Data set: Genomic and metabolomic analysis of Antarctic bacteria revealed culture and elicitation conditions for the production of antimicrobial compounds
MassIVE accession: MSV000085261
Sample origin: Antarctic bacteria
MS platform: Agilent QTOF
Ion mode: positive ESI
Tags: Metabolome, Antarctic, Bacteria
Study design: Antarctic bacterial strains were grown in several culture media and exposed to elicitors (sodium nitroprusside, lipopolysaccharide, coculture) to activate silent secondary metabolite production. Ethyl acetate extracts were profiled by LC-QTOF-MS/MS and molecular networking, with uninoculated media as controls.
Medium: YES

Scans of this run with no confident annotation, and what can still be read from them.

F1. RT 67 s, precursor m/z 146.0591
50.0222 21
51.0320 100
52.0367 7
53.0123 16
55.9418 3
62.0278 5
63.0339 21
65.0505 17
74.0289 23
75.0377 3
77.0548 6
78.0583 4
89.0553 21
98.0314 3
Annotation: The ion is C9H8NO+. This scan alone may not settle the call. Some main peaks are unassigned, so the spectrum may be mixed.

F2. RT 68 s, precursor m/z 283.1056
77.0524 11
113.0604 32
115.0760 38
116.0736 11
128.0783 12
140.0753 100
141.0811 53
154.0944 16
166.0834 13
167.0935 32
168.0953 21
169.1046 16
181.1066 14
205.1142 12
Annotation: The ion is C16H15N2O3+. This scan alone may not settle the call. Some main peaks are unassigned, so the spectrum may be mixed.

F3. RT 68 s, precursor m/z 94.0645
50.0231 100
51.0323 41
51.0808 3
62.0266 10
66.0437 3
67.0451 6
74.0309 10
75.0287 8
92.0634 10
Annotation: The ion is C6H8N+. Some main peaks are unassigned, so the spectrum may be mixed.

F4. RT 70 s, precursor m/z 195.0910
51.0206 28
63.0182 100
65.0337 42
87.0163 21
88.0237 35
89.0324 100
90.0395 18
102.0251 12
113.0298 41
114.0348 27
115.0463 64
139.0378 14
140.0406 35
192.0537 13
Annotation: The ion is C13H11N2+. This scan alone may not settle the call. Some main peaks are unassigned, so the spectrum may be mixed.

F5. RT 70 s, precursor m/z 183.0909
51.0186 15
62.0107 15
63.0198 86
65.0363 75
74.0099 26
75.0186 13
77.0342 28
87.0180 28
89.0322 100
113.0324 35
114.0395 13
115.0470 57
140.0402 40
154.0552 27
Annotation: The ion is C12H11N2+. This scan alone may not settle the call. Some main peaks are unassigned, so the spectrum may be mixed.

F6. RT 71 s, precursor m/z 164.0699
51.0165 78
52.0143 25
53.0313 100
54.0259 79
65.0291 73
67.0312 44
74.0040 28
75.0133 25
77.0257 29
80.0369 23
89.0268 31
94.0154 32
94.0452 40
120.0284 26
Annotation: Tentative composition C9H10NO2+. This scan alone may not settle the call. Some main peaks are unassigned, so the spectrum may be mixed.

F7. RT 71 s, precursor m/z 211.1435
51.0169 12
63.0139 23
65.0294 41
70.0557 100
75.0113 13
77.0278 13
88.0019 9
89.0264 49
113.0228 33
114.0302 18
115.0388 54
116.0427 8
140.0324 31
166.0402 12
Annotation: Tentative composition C11H19N2O2+. This scan alone may not settle the call. Some main peaks are unassigned, so the spectrum may be mixed.

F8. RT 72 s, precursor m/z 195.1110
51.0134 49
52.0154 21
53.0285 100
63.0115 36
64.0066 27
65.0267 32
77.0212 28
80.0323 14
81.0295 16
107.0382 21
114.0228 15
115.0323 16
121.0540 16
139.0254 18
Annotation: Unassigned.

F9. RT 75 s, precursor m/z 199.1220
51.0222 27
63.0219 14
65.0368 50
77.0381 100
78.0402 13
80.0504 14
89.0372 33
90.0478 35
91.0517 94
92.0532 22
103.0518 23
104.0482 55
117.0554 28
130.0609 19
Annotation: Tentative composition C13H15N2+. This spectrum alone may not be enough to confirm it.
Peaks:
- m/z 51.0222 C4H3+
- m/z 63.0219 C5H3+
- m/z 65.0368 C5H5+
- m/z 77.0381 C6H5+
- m/z 80.0504 C5H6N+
- m/z 89.0372 C7H5+
- m/z 104.0482 C7H6N+ (C6H9N lost)

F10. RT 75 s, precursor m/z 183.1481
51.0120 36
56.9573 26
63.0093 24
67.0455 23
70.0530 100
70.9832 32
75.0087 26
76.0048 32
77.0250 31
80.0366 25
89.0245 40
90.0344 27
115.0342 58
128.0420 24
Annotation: Tentative composition C10H19N2O+. This scan alone may not settle the call. Some main peaks are unassigned, so the spectrum may be mixed.

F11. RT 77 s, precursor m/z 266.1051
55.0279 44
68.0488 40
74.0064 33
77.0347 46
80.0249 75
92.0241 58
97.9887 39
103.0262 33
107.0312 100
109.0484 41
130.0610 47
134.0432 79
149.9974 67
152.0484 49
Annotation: Small ions: 55.0279 C2H3N2+.

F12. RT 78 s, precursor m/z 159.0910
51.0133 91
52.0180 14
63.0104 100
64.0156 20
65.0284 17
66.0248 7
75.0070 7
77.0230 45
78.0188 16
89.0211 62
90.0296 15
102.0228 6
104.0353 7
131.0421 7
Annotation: Tentative composition C10H11N2+. Some main peaks are unassigned, so the spectrum may be mixed.

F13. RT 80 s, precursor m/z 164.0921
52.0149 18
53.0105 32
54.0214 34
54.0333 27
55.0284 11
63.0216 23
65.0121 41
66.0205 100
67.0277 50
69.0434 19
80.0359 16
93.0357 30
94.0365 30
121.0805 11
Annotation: [M+H]+ of C7H9N5, probably 6-dimethylaminopurine, CN(C)c1ncnc2nc[nH]c12.
Peaks:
- m/z 54.0333 C3H4N+
- m/z 55.0284 C2H3N2+
- m/z 65.0121 C3HN2+ (C4H9N3 lost)
- m/z 67.0277 C3H3N2+ (C4H7N3 lost)
- m/z 69.0434 C3H5N2+ (C4H5N3 lost)
Ranked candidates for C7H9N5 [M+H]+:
- 85% 6-dimethylaminopurine, CN(C)c1ncnc2nc[nH]c12
- 15% not listed

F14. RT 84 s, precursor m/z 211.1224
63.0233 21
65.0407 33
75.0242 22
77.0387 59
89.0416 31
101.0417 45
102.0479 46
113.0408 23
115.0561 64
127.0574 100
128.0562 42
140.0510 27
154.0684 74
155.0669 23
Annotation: Tentative composition C14H15N2+. This scan alone may not settle the call. Some main peaks are unassigned, so the spectrum may be mixed.

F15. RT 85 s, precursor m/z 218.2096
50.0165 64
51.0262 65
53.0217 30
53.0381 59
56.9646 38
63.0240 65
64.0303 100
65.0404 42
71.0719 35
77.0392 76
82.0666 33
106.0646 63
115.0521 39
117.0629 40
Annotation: Tentative composition C12H28NO2+. This scan alone may not settle the call.
